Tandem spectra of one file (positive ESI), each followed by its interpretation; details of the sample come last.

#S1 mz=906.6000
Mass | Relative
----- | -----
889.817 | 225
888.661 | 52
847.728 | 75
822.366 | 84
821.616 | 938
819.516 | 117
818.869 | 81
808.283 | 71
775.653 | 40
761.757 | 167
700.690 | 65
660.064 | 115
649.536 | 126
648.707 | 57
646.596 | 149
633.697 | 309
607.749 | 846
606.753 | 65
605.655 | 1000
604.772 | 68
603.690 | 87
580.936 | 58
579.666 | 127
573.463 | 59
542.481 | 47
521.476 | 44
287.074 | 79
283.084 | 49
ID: A weak lead: PI 38:3, C47H85O13P, [M+NH4]+. RT = 5003 s

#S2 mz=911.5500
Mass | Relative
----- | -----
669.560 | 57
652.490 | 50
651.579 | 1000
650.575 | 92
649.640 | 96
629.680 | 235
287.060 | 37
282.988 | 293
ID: A weak lead: PI 38:3, C47H85O13P, [M+Na]+. This scan alone may not settle the call. RT = 5004 s

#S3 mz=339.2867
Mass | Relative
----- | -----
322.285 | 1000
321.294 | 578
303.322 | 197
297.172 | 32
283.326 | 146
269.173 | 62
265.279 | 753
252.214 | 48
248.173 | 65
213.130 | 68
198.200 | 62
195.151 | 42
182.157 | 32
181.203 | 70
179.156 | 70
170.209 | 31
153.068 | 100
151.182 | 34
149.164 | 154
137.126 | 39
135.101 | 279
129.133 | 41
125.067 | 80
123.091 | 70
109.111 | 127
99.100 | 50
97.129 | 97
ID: Best ion formula, uncertain: C21H39O3+. Much of the strong signal is not assigned to this ion. RT = 5006 s

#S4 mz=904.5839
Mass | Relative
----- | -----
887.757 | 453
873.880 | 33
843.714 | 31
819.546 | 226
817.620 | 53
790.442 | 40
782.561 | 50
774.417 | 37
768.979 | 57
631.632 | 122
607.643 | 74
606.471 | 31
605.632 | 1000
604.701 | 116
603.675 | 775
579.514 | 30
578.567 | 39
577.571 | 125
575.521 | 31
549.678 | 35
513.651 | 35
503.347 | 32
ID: Best ion formula, uncertain: C47H87NO13P+. RT = 5010 s

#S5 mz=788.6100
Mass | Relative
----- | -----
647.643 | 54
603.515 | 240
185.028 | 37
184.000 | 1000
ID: Best ion formula, uncertain: C44H87NO8P+. This scan alone may not settle the call. RT = 5023 s

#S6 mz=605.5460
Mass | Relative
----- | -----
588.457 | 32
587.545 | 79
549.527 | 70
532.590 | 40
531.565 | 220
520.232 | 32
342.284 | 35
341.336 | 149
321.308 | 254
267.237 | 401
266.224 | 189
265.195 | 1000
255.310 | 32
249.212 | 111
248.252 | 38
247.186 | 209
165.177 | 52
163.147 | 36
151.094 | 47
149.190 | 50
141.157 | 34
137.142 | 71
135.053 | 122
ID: Ion formula C39H73O4+; adduct and structure open. This scan alone may not settle the call. RT = 5034 s

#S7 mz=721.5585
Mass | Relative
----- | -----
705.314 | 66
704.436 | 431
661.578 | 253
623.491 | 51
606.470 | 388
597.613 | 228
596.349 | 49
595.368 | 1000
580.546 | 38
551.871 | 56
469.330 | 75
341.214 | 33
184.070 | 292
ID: Best ion formula, uncertain: C42H78N2O5P+. This scan alone may not settle the call. Much of the strong signal is not assigned to this ion. RT = 5043 s

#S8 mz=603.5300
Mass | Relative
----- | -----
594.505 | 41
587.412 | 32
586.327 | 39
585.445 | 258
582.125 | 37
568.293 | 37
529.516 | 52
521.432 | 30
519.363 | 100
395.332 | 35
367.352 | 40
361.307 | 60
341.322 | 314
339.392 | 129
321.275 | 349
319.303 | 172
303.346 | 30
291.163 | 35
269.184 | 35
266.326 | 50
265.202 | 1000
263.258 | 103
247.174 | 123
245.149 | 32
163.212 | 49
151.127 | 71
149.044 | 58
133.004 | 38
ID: Best ion formula, uncertain: C39H71O4+. RT = 5048 s

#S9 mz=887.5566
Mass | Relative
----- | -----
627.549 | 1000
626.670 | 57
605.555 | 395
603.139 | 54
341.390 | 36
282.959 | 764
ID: Best ion formula, uncertain: C47H84O13P+. This scan alone may not settle the call. RT = 5052 s

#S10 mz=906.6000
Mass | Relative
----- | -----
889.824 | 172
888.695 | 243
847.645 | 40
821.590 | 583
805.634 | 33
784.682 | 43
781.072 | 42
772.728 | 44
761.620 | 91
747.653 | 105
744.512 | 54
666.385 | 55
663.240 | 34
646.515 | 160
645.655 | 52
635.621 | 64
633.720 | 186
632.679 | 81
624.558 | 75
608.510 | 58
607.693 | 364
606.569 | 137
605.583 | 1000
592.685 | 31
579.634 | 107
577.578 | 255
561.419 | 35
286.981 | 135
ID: Best ion formula, uncertain: C47H89NO13P+. Another ion of the same compound would help confirm this. RT = 5065 s

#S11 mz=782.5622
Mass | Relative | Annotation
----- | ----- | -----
724.508 | 142 | 
723.487 | 1000 | C39H73NaO8P+
641.559 | 46 | 
599.514 | 212 | 
537.508 | 88 | 
523.588 | 116 | 
509.349 | 65 | 
183.995 | 183 | 
ID: Best ion formula, uncertain: C42H82NNaO8P+. RT = 5066 s

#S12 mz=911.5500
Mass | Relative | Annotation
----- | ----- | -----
669.619 | 47 | 
651.533 | 1000 | 
650.518 | 107 | 
649.619 | 50 | C44H82NaO+
629.587 | 192 | 
282.997 | 418 | 
ID: A weak lead: PI 38:3, C47H85O13P, [M+Na]+. This scan alone may not settle the call. RT = 5068 s

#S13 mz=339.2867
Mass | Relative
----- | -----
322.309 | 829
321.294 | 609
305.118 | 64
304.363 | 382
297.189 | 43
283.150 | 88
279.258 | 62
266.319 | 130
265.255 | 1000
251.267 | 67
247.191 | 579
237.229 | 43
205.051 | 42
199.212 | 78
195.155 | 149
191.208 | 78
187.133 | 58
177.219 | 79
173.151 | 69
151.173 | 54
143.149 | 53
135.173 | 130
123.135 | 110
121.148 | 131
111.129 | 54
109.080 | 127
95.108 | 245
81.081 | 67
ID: Best ion formula, uncertain: C21H39O3+. This scan alone may not settle the call. Much of the strong signal is not assigned to this ion. RT = 5069 s

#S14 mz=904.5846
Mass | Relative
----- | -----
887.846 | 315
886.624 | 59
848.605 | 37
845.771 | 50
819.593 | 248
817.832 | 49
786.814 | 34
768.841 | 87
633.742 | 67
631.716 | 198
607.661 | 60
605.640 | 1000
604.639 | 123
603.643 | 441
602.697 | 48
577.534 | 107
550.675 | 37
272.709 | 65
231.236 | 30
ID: Best ion formula, uncertain: C47H87NO13P+. RT = 5074 s

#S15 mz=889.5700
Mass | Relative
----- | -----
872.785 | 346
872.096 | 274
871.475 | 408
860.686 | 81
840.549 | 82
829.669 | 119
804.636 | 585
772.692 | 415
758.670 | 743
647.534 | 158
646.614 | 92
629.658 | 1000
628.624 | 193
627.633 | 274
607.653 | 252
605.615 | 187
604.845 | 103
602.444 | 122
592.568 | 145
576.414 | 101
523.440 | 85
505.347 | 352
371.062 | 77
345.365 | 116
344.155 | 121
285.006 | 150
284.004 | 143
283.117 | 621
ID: Best ion formula, uncertain: C47H86O13P+. Another ion of the same compound would help confirm this. RT = 5082 s

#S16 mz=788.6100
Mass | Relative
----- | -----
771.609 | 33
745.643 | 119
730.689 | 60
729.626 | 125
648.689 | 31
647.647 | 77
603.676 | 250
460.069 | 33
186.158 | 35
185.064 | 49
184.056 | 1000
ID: Best ion formula, uncertain: C44H87NO8P+. Much of the strong signal is not assigned to this ion. RT = 5088 s

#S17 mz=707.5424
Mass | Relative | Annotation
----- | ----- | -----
707.546 | 211 | C41H76N2O5P+ (precursor)
689.633 | 192 | 
688.971 | 59 | 
672.347 | 101 | 
609.500 | 94 | 
607.335 | 34 | 
592.304 | 61 | 
583.587 | 84 | C40H75N2+
581.542 | 115 | 
580.423 | 52 | 
566.867 | 110 | 
505.408 | 31 | 
451.469 | 33 | 
425.234 | 35 | 
420.339 | 50 | 
371.392 | 36 | 
185.981 | 40 | 
185.018 | 179 | 
184.075 | 1000 | C12H10NO+
ID: A weak lead: SM 36:4;O2, C41H77N2O6P, [M+H-H2O]+. RT = 5091 s

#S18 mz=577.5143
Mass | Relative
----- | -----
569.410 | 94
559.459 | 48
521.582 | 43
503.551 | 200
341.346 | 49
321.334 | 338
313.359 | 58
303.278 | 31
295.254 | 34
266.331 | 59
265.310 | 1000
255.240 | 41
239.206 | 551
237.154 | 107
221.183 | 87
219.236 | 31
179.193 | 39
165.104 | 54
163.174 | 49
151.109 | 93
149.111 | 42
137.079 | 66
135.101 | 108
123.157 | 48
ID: Ion formula C37H69O4+; adduct and structure open. This scan alone may not settle the call. RT = 5101 s

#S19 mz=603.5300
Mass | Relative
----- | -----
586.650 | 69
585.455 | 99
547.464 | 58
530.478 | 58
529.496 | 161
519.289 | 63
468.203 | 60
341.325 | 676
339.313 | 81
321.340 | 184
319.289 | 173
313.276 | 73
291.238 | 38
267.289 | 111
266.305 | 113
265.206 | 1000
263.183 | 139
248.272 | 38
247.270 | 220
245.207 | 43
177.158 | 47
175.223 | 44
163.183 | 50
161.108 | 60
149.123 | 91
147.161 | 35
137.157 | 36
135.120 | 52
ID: Ion formula C39H71O4+; adduct and structure open. This scan alone may not settle the call. Much of the strong signal is not assigned to this ion. RT = 5113 s

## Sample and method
Organism: Homo sapiens
Acquired on: LTQ Orbitrap Velos
Preparation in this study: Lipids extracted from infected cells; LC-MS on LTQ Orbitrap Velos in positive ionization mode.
Dose: MOI 5
Method: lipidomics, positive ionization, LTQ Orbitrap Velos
Time: 0 h post-infection
Material: cells
Strain: 2B4
Treatment: mock infection
Dataset: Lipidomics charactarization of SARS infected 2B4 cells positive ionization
Tags: proteomics
Repository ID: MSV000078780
